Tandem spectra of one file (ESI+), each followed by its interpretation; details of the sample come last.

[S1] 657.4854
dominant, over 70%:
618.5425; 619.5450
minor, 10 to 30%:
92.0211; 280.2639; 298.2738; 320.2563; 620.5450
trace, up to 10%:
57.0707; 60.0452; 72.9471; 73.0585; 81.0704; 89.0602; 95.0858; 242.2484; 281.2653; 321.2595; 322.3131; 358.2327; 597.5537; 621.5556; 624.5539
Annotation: Tentative composition C39H70KO5+. Another ion of the same compound would help confirm this. Retention 15.6 min.

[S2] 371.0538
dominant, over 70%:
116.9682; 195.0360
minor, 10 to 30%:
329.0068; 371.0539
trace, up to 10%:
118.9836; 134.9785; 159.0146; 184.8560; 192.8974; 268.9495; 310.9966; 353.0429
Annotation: Likely metal adduct ion. Retention 15.6 min.

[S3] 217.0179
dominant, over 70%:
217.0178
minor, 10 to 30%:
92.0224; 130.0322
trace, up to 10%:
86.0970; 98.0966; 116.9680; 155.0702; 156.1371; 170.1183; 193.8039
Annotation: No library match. No formula scored well. Retention 15.6 min.

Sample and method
Source: Homo sapiens
MS platform: Q-Exactive MS
Study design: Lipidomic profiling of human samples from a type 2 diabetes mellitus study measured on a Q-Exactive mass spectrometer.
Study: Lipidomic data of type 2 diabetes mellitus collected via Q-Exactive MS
Keywords: metabolomics
